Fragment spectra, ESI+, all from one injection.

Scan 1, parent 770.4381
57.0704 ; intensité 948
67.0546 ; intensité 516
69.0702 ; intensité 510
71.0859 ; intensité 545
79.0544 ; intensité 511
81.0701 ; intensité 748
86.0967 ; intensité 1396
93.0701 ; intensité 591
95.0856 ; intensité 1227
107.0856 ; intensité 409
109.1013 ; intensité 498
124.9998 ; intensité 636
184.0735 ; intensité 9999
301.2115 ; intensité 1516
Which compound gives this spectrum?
Fragments with one fitting formula: 95.0856 C7H11+, 93.0701 C7H9+, 86.0967 C5H12N+, 81.0701 C6H9+, 79.0544 C6H7+, 71.0859 C5H11+, 69.0702 C5H9+, 67.0546 C5H7+, 57.0704 C4H9+. Observed at 383 s.

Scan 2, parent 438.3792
57.0705 ; intensité 478 C4H9+
75.0914 ; intensité 523
85.1011 ; intensité 793 C6H13+
89.0599 ; intensité 9999
102.8973 ; intensité 431
109.1015 ; intensité 562 C8H13+
133.0860 ; intensité 6064
151.0968 ; intensité 1074 C6H15O4+
177.1123 ; intensité 1020
178.0347 ; intensité 423
191.1069 ; intensité 500
195.1231 ; intensité 663 C8H19O5+
239.1490 ; intensité 6977 C10H23O6+
240.1529 ; intensité 869
Identity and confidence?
Likely formula C23H48O6 ([M+NH4]+, ion C23H52NO6+). Likely class: Organooxygen compounds. (p = 0.88). Observed at 384 s.
Ranked candidates for C23H48O6 [M+NH4]+: 0.13 2-[2-[2-[2-(2-tridecoxyethoxy)ethoxy]ethoxy]ethoxy]ethanol, CCCCCCCCCCCCCOCCOCCOCCOCCOCCO; 0.08 CCCCCCCCCCCC(C)OCCOCCOCCOCCOCCO (in silico); 0.03 CCCCCCCC(CCCCC)OCCOCCOCCOCCOCCO; 0.76 other

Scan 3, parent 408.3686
89.0599 ; intensité 7919
107.0704 ; intensité 543 C4H11O3+
133.0860 ; intensité 4589
151.0967 ; intensité 596 C6H15O4+
177.1123 ; intensité 765
195.1229 ; intensité 9999 C8H19O5+
196.1262 ; intensité 779
Annotation?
[M+NH4]+ of C22H46O5; a weak lead is 2-[2-[2-(2-tetradecoxyethoxy)ethoxy]ethoxy]ethanol, CCCCCCCCCCCCCCOCCOCCOCCOCCO or something close to it. Likely class: Organooxygen compounds. (p = 0.64). Observed at 384 s.
Ranked candidates for C22H46O5 [M+NH4]+: 0.64 2-[2-[2-(2-tetradecoxyethoxy)ethoxy]ethoxy]ethanol, CCCCCCCCCCCCCCOCCOCCOCCOCCO; 0.36 other

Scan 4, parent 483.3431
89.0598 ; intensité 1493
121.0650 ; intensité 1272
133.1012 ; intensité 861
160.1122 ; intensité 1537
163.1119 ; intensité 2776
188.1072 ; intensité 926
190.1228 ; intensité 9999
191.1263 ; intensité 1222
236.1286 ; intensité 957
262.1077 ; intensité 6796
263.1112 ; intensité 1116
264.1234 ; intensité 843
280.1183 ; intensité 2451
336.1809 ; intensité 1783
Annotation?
Fragments with one fitting formula: 163.1119 C11H15O+, 160.1122 C11H14N+, 133.1012 C10H13+, 121.0650 C8H9O+, 89.0598 C4H9O2+. Observed at 384 s.

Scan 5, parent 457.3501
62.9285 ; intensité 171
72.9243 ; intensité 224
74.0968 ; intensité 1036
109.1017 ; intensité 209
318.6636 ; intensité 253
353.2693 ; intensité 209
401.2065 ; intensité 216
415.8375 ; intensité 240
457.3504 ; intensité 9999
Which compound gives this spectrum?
The ion is C24H50NaO6+. Another ion of the same compound would help confirm this. Observed at 384 s.

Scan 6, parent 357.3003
57.0704 ; intensité 4846 C4H9+
67.0546 ; intensité 4306 C5H7+
69.0703 ; intensité 8539 C5H9+
81.0702 ; intensité 7670 C6H9+
83.0858 ; intensité 7211 C6H11+
95.0856 ; intensité 9999 C7H11+
97.1013 ; intensité 6723 C7H13+
109.1015 ; intensité 5898 C8H13+
121.1013 ; intensité 9516 C9H13+
135.1169 ; intensité 7197 C10H15+
149.1328 ; intensité 4052 C11H17+
247.2424 ; intensité 5473 C18H31+
265.2528 ; intensité 6606 C18H33O+ loss of C3H8O3
339.2899 ; intensité 6855 C21H39O3+ loss of H2O
What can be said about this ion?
A weak lead: MG 18:1, C21H40O4, [M+H]+. (p = 0.50). Observed at 385 s.

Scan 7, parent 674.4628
83.0493 ; intensité 1649 C5H7O+
101.0598 ; intensité 731 C5H9O2+
107.0492 ; intensité 1568 C7H7O+ hydroxybenzyl
149.0598 ; intensité 1710 C9H9O2+
161.0810 ; intensité 732 C7H13O4+
163.1119 ; intensité 3049 C11H15O+
184.0735 ; intensité 1101 C9H12O4+•
219.1747 ; intensité 1488 C15H23O+ (piece *Cc1cc(C(C)(C)C)c(O)c(C(C)(C)C)c1)
267.1229 ; intensité 9999 C14H19O5+
268.1264 ; intensité 1218
323.1856 ; intensité 6791 C18H27O5+
324.1891 ; intensité 1544
415.1754 ; intensité 1500
471.2378 ; intensité 798
Which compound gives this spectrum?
Likely CC(C)(C)c1cc(CCC(=O)OCC(CO)(CO)COC(=O)CCc2cc(C(C)(C)C)c(O)c(C(C)(C)C)c2)cc(C(C)(C)C)c1O (C39H60O8, [M+NH4]+). Likely class: Benzene and substituted derivatives. (p = 0.75). Observed at 388 s.
Ranked candidates for C39H60O8 [M+NH4]+: 0.75 CC(C)(C)c1cc(CCC(=O)OCC(CO)(CO)COC(=O)CCc2cc(C(C)(C)C)c(O)c(C(C)(C)C)c2)cc(C(C)(C)C)c1O; 0.25 other

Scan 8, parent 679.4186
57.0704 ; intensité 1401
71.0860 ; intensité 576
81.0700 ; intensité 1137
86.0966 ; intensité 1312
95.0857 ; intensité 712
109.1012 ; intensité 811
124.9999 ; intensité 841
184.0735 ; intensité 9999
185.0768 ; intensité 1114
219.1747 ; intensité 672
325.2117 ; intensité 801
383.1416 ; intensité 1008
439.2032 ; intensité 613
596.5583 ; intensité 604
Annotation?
Fragments with one fitting formula: 109.1012 C8H13+, 95.0857 C7H11+, 86.0966 C5H12N+, 81.0700 C6H9+, 71.0860 C5H11+, 57.0704 C4H9+. Observed at 388 s.

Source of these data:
Organism: Homo sapiens
MS platform: Q Exactive
Study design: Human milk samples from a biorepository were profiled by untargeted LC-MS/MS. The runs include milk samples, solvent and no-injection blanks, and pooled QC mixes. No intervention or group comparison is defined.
This injection: material: human milk
Keywords: Human milk, Breastmilk
